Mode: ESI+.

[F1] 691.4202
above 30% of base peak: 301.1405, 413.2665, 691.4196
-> Ion formula probably C40H60NaO8+. This scan alone may not settle the call. Confidence 0.89. Observed at 258 s.
Annotated peaks: 691.4196 C40H60NaO8+ precursor; 301.1405 C16H22NaO4+

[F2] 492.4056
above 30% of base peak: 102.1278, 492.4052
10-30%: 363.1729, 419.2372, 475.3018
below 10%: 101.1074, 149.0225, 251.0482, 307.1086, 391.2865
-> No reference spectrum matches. Candidate ion formulas, none certain: C30H54NO4+ (score 0.35, explains 40%). Small ions: 102.1278 C6H16N+. Observed at 233 s.

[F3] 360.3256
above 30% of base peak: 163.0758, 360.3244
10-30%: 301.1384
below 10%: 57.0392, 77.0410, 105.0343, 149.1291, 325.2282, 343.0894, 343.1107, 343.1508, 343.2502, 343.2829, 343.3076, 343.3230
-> Ion formula probably C22H43NNaO+. Another ion of the same compound would help confirm this. Observed at 260 s.

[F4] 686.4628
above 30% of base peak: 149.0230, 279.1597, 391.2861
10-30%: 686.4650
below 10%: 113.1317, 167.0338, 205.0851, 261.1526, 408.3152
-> Ion formula probably C40H64NO8+. Another ion of the same compound would help confirm this. Confidence 0.67. Observed at 235 s.
Annotated peaks: 686.4650 C40H64NO8+ precursor; 391.2861 C24H39O4+; 279.1597 C16H23O4+; 205.0851 C12H13O3+; 167.0338 C8H7O4+; 149.0230 C8H5O3+

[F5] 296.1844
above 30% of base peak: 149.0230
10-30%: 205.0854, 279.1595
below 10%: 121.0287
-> Likely Dibutyl phthalate, CCCCOC(=O)c1ccccc1C(=O)OCCCC or a close isomer (C16H22O4, [M+NH4]+). Likely class: Benzene and substituted derivatives. Confidence 0.90. Observed at 257 s.
Candidates for C16H22O4 [M+NH4]+, with the chance of each: Dibutyl phthalate, CCCCOC(=O)c1ccccc1C(=O)OCCCC: 0.45; Diisobutyl phthalate, CC(C)COC(=O)c1ccccc1C(=O)OCC(C)C: 0.03; other: 0.52
Annotated peaks: 279.1595 C16H23O4+; 149.0230 C8H5O3+

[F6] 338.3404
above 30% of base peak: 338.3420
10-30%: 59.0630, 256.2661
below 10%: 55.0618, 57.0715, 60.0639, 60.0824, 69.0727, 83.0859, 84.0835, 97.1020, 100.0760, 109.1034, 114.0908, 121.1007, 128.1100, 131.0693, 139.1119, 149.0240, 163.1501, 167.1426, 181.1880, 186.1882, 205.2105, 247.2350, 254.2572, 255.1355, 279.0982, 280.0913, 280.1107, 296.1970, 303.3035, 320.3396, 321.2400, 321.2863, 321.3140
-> The ion is C22H44NO+. Observed at 224 s.

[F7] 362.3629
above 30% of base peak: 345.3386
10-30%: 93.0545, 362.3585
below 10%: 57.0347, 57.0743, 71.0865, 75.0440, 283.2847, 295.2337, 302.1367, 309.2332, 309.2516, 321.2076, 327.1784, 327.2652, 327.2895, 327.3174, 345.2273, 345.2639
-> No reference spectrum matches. Formula: undetermined. Small ions: 93.0545 C3H9O3+, 75.0440 C3H7O2+. Observed at 260 s.

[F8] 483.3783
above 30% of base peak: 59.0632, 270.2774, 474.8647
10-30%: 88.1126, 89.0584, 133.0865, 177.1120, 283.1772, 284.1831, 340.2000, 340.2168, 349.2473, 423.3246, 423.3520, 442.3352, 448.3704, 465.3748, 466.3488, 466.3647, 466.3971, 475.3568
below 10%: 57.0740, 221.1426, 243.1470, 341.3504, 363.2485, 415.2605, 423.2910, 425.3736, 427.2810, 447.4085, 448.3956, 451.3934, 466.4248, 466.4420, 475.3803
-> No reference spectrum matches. Formula: undetermined. Small ions: 133.0865 C6H13O3+, 88.1126 C5H14N+. Often a marker: 133.0865 (polyethylene glycol unit); isomers are possible. Observed at 231 s.

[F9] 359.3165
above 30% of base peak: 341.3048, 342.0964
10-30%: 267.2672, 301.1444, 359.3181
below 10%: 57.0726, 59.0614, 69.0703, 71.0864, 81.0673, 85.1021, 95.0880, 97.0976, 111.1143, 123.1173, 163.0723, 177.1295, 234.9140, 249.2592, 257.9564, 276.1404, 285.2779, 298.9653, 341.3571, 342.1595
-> Probably MG 18:0, C21H42O4, as [M+H]+. This scan alone may not settle the call. Confidence 0.70. Observed at 221 s.
Annotated peaks: 359.3181 C21H43O4+ precursor; 341.3048 C21H41O3+; 285.2779 C18H37O2+; 267.2672 C18H35O+; 71.0864 C5H11+

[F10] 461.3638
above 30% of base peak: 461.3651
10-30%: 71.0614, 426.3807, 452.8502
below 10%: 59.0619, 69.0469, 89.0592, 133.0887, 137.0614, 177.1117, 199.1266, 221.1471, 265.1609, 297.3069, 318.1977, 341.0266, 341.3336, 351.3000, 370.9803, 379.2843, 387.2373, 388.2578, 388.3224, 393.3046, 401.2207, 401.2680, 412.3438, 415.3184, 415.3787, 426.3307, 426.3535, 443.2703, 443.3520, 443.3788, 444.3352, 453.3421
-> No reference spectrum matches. Formula: undetermined. Neutral losses: NH3 to 444.3352. Small ions: 89.0592 C4H9O2+, 71.0614 C3H7N2+. Observed at 232 s.

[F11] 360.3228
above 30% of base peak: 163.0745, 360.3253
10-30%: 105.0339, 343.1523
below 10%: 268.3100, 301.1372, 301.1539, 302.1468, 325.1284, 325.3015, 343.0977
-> Ion formula probably C22H43NNaO+. Another ion of the same compound would help confirm this. Observed at 236 s.

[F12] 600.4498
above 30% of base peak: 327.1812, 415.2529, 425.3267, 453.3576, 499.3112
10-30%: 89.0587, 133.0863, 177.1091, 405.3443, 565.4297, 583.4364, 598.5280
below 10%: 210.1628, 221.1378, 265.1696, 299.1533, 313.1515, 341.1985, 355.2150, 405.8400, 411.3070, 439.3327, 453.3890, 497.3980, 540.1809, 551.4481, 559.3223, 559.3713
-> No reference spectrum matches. Formula: undetermined. Small ions: 133.0863 C6H13O3+, 89.0587 C4H9O2+. Often a marker: 133.0863 (polyethylene glycol unit); isomers are possible. Observed at 223 s.

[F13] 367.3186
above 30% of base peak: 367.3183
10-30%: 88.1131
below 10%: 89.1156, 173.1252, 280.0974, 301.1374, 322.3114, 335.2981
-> The ion is C21H44NaO3+. Another ion of the same compound would help confirm this. Observed at 260 s.

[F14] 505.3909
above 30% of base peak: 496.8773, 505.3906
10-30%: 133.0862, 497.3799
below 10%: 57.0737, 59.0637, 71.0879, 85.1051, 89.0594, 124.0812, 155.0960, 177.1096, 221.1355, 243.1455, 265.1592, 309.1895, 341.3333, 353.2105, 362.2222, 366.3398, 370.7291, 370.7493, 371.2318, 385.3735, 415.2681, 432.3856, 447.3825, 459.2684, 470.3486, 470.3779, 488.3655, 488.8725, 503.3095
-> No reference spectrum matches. Formula: undetermined. Neutral losses: NH3 to 488.3655. Small ions: 89.0594 C4H9O2+. Often a marker: 89.0594 (polyethylene glycol unit); isomers are possible. Observed at 222 s.

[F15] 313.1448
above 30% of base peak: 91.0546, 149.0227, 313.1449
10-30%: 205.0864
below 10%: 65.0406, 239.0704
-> Likely Benzyl butyl phthalate, CCCCOC(=O)c1ccccc1C(=O)OCc1ccccc1 or a close isomer (C19H20O4, [M+H]+). Likely class: Benzene and substituted derivatives. Confidence 0.81. Observed at 262 s.
Candidates for C19H20O4 [M+H]+, with the chance of each: Benzyl butyl phthalate, CCCCOC(=O)c1ccccc1C(=O)OCc1ccccc1: 0.45; other: 0.55
Annotated peaks: 313.1449 C19H21O4+ precursor; 239.0704 C15H11O3+; 205.0864 C12H13O3+; 149.0227 C8H5O3+; 91.0546 C7H7+

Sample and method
Species: Mus musculus
Sample: treatment: palmitate + oleate; method: QTOF positive mode; material: macrophages; genotype: RAGE knockout
Data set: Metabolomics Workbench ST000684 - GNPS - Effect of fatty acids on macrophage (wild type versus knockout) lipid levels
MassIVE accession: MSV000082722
